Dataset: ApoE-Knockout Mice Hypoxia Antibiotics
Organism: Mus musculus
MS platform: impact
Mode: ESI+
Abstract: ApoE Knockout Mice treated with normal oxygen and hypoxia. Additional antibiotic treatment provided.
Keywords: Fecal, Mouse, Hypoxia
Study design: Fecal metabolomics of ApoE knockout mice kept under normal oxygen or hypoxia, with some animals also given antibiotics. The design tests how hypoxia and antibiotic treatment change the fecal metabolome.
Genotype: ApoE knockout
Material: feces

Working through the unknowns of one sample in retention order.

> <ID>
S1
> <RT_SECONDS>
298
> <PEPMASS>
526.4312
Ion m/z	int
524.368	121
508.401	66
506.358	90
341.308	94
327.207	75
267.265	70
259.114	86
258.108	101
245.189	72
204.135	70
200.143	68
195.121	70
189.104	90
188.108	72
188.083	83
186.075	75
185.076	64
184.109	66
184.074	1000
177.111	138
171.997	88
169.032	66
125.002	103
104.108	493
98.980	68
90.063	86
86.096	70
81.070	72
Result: Small ions: 86.096 C5H12N+, 81.070 C6H9+.

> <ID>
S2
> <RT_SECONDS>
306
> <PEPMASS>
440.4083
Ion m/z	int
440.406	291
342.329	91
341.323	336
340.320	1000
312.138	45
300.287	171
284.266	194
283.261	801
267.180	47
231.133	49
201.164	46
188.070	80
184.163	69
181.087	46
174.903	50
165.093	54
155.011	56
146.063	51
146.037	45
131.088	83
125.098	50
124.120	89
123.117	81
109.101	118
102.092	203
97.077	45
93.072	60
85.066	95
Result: Ion formula probably C27H54NO3+. A better scan would help confirm this.

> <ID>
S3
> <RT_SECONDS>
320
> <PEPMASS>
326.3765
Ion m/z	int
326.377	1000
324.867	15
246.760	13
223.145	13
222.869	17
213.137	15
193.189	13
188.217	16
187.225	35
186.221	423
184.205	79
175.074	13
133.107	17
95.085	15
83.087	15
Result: [M]+ of C22H48N; probably Didecyl-dimethylammonium, CCCCCCCCCC[N+](C)(C)CCCCCCCCCC or a near isomer. Likely class: Organonitrogen compounds. A better scan would help confirm this. (p = 0.82).
Structure candidates for C22H48N [M]+, most likely first: Didecyl-dimethylammonium, CCCCCCCCCC[N+](C)(C)CCCCCCCCCC 27% | other 73%
Peak assignments: 184.205 = C12H26N+ | 186.221 = C12H28N+ | 326.377 = C22H48N+ (precursor)

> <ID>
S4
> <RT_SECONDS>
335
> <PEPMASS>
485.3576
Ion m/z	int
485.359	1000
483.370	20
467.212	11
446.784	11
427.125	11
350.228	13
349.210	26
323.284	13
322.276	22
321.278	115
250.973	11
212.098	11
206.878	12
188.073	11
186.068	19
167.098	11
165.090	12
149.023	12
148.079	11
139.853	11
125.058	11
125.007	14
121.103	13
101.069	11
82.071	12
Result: Ion formula probably C29H50NaO4+. Another ion of the same compound would help confirm this.

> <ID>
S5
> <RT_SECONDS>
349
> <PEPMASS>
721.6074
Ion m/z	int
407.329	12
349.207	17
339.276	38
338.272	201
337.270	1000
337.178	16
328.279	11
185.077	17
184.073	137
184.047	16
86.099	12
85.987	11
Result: Candidate ion formulas, none certain: C43H81N2O6+ (85% of fragment height).

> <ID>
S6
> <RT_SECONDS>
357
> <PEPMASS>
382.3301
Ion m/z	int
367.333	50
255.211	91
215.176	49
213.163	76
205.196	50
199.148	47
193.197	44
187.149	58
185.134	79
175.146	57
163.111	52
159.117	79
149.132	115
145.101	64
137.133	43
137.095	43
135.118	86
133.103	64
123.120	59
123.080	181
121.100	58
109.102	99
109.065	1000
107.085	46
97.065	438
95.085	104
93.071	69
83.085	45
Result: Candidate ion formulas, none certain: C23H44NO3+ (61% of fragment height). If right, neutral C23H43NO3, [M+H]+. Assuming C23H44NO3+: fragments: 199.148 C15H19+, 163.111 C11H15O+, 159.117 C12H15+, 149.132 C11H17+, 145.101 C11H13+, 137.133 C10H17+, 123.080 C8H11O+, 121.100 C9H13+, 109.102 C8H13+, 109.065 C7H9O+, 107.085 C8H11+, 97.065 C6H9O+, 95.085 C7H11+, 83.085 C6H11+.

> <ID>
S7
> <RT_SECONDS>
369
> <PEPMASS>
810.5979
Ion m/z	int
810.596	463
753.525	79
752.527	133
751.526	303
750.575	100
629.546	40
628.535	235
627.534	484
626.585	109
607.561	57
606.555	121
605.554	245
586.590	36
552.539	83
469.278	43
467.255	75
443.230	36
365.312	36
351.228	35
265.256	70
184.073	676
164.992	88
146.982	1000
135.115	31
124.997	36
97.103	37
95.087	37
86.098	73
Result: Ion formula C46H85NO8P+; adduct and structure open. Likely class: Glycerophospholipids. A better scan would help confirm this. (p = 0.94).
Peak assignments: 184.073 = C5H15NO4P+ | 467.255 = C25H40O6P+ | 605.554 = C42H71NO+• | 626.585 = C42H76NO2+ | 627.534 = C41H71O4+ | 750.575 = C44H81NO6P+ loss of C2H4O2 | 751.526 = C43H76O8P+ loss of C3H9N | 810.596 = C46H85NO8P+ (precursor)

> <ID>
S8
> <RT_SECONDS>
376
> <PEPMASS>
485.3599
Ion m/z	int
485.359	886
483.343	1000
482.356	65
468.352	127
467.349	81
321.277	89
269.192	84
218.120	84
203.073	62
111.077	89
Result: Ion formula probably C29H50NaO4+. Another ion of the same compound would help confirm this.

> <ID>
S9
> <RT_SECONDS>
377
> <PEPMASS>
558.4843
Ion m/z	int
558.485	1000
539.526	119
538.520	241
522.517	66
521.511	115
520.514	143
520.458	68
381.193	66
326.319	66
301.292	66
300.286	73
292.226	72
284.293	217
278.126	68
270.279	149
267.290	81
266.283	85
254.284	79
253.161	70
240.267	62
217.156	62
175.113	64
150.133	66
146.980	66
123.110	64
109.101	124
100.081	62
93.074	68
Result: Ion formula C34H65NNaO3+; adduct and structure open. Another ion of the same compound would help confirm this.

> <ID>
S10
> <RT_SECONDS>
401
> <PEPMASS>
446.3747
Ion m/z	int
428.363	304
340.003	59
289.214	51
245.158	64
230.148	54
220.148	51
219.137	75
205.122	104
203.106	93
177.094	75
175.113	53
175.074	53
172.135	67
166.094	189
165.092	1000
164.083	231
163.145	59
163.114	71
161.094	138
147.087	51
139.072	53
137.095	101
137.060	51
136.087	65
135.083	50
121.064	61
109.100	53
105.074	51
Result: Precursor loses H2O to 428.363. Small ions: 165.092 C10H13O2+. Candidate ion formulas, none certain: C25H53NO3P+ (47% of fragment height); C27H48N3O2+ (61% of fragment height). If right, neutral C25H52NO3P, [M+H]+.

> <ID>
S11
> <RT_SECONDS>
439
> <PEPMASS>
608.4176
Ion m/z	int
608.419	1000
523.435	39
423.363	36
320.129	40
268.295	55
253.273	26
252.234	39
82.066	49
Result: Ion formula probably C36H60NNaO3P+. Another ion of the same compound would help confirm this.

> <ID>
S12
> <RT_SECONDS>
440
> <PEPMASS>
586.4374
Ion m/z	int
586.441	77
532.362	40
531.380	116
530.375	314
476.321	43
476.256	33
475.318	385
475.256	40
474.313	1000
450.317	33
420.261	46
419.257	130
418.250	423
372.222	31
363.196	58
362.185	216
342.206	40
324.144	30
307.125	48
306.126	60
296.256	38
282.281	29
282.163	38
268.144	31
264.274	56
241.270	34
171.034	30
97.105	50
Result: C36H61NO3P+; most likely C36H60NO3P as [M+H]+. No structure assigned. Likely class: Benzene and substituted derivatives. (p = 0.80).
Structure candidates for C36H60NO3P [M+H]+, most likely first: CCCCN(CCCC)P(=O)(Oc1ccc(C(C)(C)C)cc1C(C)(C)C)Oc1ccc(C(C)(C)C)cc1C(C)(C)C (in silico) 11% | CC(C)(C)c1cc(C(C)(C)C)c(OP(N)(=O)Oc2c(C(C)(C)C)cc(C(C)(C)C)cc2C(C)(C)C)c(C(C)(C)C)c1 (in silico) 3% | other 86%
Peak assignments: 306.126 = C16H21NO3P+ | 418.250 = C24H37NO3P+ | 419.257 = C24H38NO3P+• | 474.313 = C28H45NO3P+ | 530.375 = C32H53NO3P+ loss of C4H8 | 586.441 = C36H61NO3P+ (precursor)

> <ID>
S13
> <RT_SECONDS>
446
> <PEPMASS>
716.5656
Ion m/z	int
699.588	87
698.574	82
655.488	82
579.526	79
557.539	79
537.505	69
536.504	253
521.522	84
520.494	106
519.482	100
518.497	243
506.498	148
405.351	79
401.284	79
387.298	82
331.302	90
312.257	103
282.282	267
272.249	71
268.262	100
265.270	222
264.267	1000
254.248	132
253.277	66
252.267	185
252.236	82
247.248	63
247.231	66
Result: C40H78NO9+; most likely C40H77NO9 as [M+H]+. No structure assigned. A better scan would help confirm this. (p = 0.71).
Peak assignments: 254.248 = C16H32NO+ | 264.267 = C18H34N+ | 268.262 = C17H34NO+ | 536.504 = C34H66NO3+

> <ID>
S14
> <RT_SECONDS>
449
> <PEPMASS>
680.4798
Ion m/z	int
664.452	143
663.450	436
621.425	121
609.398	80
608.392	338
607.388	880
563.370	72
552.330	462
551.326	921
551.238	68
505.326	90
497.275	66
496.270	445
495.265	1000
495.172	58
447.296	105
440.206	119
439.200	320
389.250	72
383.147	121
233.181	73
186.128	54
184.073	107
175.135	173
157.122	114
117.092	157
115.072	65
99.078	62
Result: Likely Tris(2,4-di-tert-butylphenyl)phosphate, CC(C)(C)c1ccc(OP(=O)(Oc2ccc(C(C)(C)C)cc2C(C)(C)C)Oc2ccc(C(C)(C)C)cc2C(C)(C)C)c(C(C)(C)C)c1 (C42H63O4P, [M+NH4]+). Likely class: Organic phosphoric acids and derivatives. (p = 0.77).
Structure candidates for C42H63O4P [M+NH4]+, most likely first: Tris(2,4-di-tert-butylphenyl)phosphate, CC(C)(C)c1ccc(OP(=O)(Oc2ccc(C(C)(C)C)cc2C(C)(C)C)Oc2ccc(C(C)(C)C)cc2C(C)(C)C)c(C(C)(C)C)c1 77% | other 23%
Peak assignments: 175.135 = C12H17N+• | 184.073 = C5H15NO4P+ | 186.128 = C13H16N+ | 495.265 = C30H40O4P+ | 551.326 = C34H48O4P+ | 607.388 = C38H56O4P+ loss of C4H11N | 663.450 = C42H64O4P+ loss of NH3

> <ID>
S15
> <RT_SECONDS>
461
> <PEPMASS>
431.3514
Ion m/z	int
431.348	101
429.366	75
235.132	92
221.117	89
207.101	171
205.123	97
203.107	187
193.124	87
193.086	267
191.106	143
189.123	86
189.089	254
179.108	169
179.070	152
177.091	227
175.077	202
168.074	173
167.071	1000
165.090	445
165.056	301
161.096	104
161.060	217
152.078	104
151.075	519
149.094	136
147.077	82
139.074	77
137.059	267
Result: Ion formula probably C28H47O3+. (p = 0.72).
Structure candidates for C28H46O3 [M+H]+, most likely first: CC1=C(C)C2=C(CCC(C)(CCCC(C)CCCC(C)CCCC(C)C)O2)C(=O)C1=O 11% | CC(=CCC1=C(O)C(C)=C(C)C(=O)C1=O)CCCC(C)CCCC(C)CCCC(C)C 6% | Cc1c(O)cc2c(c1C)OC(C)(CCCC(C)CCCC(C)CCCC(C)C)CC2=O 5% | Cc1c(O)cc2c(c1C=O)OC(C)(CCCC(C)CCCC(C)CCCC(C)C)CC2 3% | other 75%
Peak assignments: 137.059 = C8H9O2+ | 139.074 = C8H11O2+ | 151.075 = C9H11O2+ | 161.060 = C10H9O2+ | 161.096 = C11H13O+ | 165.090 = C10H13O2+ | 167.071 = C9H11O3+ | 177.091 = C11H13O2+ | 179.070 = C10H11O3+ | 191.106 = C12H15O2+ | 193.086 = C11H13O3+ | 203.107 = C13H15O2+ | 207.101 = C12H15O3+ | 221.117 = C13H17O3+ | 235.132 = C14H19O3+ | 431.348 = C28H47O3+ (precursor)

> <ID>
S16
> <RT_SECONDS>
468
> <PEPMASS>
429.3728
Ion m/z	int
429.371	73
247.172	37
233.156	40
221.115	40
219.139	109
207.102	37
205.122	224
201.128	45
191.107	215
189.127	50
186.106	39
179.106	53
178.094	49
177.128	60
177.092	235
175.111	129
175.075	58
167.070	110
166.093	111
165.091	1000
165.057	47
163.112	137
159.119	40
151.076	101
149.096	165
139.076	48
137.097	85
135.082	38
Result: Ion formula probably C29H49O2+. (p = 0.58).
Structure candidates, most likely first: Cc1c(C)c2c(c(C)c1O)C=CC(C)(CCCC(C)CCCC(C)CCCC(C)C)O2 as [M+H]+ 30% | Tocopherylquinone, CC1=C(C)C(=O)C(CCC(C)(O)CCCC(C)CCCC(C)CCCC(C)C)=C(C)C1=O as [M+H-H2O]+ 7% | other 63%
Peak assignments: 137.097 = C9H13O+ | 139.076 = C8H11O2+ | 149.096 = C10H13O+ | 151.076 = C9H11O2+ | 163.112 = C11H15O+ | 165.091 = C10H13O2+ | 175.075 = C11H11O2+ | 175.111 = C12H15O+ | 177.092 = C11H13O2+ | 177.128 = C12H17O+ | 179.106 = C11H15O2+ | 189.127 = C13H17O+ | 191.107 = C12H15O2+ | 205.122 = C13H17O2+ | 219.139 = C14H19O2+ | 429.371 = C29H49O2+ (precursor)
